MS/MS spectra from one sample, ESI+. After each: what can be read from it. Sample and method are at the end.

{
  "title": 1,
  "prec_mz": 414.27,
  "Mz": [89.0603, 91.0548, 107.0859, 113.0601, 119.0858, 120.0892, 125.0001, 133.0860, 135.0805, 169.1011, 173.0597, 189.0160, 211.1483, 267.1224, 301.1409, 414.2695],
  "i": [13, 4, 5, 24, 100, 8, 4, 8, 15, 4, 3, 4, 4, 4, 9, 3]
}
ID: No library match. No formula scored well. Low-mass fragments fit 119.0858 C9H11+, 113.0601 C6H9O2+, 89.0603 C4H9O2+. tR 1139 s.

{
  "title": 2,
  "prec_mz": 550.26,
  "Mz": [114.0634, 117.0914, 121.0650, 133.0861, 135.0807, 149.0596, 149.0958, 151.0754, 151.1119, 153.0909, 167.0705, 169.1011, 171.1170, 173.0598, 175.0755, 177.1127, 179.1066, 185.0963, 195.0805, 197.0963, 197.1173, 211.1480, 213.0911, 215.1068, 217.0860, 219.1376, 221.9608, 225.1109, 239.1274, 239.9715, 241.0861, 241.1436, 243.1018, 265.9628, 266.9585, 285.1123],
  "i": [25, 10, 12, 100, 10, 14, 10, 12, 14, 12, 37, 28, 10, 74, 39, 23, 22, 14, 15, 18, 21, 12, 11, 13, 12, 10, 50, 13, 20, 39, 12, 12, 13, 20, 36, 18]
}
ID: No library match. No formula scored well. Low-mass fragments fit 121.0650 C8H9O+, 117.0914 C6H13O2+. tR 1140 s.

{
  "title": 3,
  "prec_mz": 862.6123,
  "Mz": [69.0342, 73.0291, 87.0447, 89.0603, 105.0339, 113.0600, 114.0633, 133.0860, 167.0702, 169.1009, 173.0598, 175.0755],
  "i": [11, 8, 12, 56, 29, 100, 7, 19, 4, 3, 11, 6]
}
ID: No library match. No formula scored well. Low-mass fragments fit 113.0600 C6H9O2+, 89.0603 C4H9O2+, 87.0447 C4H7O2+, 73.0291 C3H5O2+, 69.0342 C4H5O+. tR 1141 s.

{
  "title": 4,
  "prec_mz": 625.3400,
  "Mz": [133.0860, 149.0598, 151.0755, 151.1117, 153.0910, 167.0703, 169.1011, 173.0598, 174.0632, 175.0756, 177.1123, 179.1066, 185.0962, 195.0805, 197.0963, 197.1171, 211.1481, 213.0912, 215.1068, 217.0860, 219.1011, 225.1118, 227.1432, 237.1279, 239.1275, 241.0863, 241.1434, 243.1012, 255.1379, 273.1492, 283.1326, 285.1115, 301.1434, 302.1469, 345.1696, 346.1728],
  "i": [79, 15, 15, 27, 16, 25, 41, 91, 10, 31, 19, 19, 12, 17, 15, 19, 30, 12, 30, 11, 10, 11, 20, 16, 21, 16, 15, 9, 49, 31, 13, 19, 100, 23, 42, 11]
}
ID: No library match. No formula scored well. tR 1141 s.

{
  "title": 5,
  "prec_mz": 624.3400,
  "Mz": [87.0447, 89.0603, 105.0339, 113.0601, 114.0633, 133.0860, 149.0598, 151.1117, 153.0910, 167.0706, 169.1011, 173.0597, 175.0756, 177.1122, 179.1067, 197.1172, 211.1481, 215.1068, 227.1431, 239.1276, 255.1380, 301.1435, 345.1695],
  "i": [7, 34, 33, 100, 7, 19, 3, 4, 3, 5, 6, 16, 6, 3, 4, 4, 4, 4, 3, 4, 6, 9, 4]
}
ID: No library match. No formula scored well. Low-mass fragments fit 113.0601 C6H9O2+, 89.0603 C4H9O2+, 87.0447 C4H7O2+. tR 1145 s.

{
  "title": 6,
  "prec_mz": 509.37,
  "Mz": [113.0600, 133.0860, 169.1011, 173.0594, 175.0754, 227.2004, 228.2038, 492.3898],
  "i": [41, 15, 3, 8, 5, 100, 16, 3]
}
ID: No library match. No formula scored well. Low-mass fragments fit 113.0600 C6H9O2+. tR 1148 s.

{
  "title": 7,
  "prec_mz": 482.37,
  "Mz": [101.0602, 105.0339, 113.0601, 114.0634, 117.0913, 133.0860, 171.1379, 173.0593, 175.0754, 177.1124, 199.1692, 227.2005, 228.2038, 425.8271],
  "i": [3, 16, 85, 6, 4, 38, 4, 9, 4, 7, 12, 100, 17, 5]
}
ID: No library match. No formula scored well. Low-mass fragments fit 113.0601 C6H9O2+. tR 1148 s.

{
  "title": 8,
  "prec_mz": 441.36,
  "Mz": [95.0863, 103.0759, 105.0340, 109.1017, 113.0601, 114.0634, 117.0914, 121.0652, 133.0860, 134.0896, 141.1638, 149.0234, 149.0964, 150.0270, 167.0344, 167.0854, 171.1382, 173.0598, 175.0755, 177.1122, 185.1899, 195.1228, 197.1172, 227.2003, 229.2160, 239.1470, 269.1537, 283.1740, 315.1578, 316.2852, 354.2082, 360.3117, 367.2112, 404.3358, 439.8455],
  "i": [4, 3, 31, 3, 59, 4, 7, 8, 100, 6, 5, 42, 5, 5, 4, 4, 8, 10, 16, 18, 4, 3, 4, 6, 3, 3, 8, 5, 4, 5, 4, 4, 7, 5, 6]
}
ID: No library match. No formula scored well. Low-mass fragments fit 121.0652 C8H9O+, 117.0914 C6H13O2+, 113.0601 C6H9O2+. tR 1149 s.

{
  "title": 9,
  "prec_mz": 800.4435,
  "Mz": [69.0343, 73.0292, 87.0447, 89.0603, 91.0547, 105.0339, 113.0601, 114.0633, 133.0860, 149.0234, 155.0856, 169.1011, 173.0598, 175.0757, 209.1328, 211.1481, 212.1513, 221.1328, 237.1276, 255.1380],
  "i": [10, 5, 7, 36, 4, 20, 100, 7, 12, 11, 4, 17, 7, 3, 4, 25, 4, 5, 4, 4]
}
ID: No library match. No formula scored well. Low-mass fragments fit 113.0601 C6H9O2+, 89.0603 C4H9O2+, 87.0447 C4H7O2+, 69.0343 C4H5O+. tR 1151 s.

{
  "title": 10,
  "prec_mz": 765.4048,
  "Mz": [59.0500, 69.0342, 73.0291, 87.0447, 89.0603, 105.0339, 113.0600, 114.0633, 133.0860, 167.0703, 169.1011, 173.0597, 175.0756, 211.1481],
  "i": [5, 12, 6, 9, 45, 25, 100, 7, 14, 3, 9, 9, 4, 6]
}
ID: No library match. No formula scored well. Low-mass fragments fit 113.0600 C6H9O2+, 89.0603 C4H9O2+, 87.0447 C4H7O2+, 73.0291 C3H5O2+, 69.0342 C4H5O+, 59.0500 C3H7O+. tR 1151 s.

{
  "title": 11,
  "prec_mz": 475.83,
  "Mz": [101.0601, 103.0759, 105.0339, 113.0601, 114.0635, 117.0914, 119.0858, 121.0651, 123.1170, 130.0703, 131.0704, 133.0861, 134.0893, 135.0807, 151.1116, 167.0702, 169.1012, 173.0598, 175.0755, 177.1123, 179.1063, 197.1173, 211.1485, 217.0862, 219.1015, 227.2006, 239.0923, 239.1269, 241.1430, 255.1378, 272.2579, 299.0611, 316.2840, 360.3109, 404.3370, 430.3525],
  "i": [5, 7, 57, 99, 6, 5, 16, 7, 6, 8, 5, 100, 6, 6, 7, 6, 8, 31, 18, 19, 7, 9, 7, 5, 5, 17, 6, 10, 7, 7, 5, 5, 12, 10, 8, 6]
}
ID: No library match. No formula scored well. Low-mass fragments fit 123.1170 C9H15+, 121.0651 C8H9O+, 119.0858 C9H11+, 117.0914 C6H13O2+, 113.0601 C6H9O2+, 103.0759 C5H11O2+, 101.0601 C5H9O2+. tR 1152 s.

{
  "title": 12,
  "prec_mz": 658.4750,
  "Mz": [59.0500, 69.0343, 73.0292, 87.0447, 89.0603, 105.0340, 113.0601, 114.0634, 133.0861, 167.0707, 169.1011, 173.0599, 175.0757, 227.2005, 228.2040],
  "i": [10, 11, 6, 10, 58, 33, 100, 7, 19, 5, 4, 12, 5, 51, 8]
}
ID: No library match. No formula scored well. Low-mass fragments fit 113.0601 C6H9O2+, 89.0603 C4H9O2+, 87.0447 C4H7O2+, 73.0292 C3H5O2+, 69.0343 C4H5O+, 59.0500 C3H7O+. tR 1154 s.

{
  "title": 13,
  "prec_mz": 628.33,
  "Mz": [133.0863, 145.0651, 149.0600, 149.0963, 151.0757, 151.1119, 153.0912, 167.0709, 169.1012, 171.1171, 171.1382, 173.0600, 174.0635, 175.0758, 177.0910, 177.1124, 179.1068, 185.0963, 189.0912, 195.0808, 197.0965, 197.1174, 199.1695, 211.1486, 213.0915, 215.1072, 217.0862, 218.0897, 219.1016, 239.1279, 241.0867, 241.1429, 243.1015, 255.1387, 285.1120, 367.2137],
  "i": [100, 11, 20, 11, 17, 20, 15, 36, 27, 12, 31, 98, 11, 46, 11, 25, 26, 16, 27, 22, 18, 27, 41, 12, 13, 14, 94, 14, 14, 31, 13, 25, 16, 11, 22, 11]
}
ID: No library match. No formula scored well. Low-mass fragments fit 171.1171 C13H15+. tR 1155 s.

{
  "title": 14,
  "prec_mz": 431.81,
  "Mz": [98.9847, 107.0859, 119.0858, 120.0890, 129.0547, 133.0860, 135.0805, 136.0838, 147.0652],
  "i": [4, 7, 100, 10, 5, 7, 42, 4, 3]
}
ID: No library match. No formula scored well. Low-mass fragments fit 119.0858 C9H11+, 107.0859 C8H11+. tR 1156 s.

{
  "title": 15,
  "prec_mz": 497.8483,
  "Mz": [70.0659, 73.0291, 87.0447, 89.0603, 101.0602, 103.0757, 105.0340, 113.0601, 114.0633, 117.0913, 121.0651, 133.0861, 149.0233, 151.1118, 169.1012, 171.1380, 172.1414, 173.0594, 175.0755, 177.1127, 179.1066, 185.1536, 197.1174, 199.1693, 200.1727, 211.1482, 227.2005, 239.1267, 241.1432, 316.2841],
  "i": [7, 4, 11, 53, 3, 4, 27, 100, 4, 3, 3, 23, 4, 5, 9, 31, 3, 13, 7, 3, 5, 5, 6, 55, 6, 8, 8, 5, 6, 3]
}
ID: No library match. No formula scored well. Low-mass fragments fit 113.0601 C6H9O2+, 89.0603 C4H9O2+, 87.0447 C4H7O2+, 70.0659 C4H8N+. tR 1156 s.

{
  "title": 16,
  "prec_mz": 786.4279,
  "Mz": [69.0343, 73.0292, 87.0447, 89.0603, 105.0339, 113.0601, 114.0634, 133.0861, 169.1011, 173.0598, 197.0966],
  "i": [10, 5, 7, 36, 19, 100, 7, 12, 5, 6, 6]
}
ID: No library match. No formula scored well. Low-mass fragments fit 113.0601 C6H9O2+, 89.0603 C4H9O2+, 87.0447 C4H7O2+, 69.0343 C4H5O+. tR 1158 s.

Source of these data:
Source: Theonella swinhoei
MS platform: Q Exactive
Preparation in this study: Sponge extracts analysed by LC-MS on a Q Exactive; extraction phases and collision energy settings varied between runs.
Study: Theonella swinhoei (white chemotype)
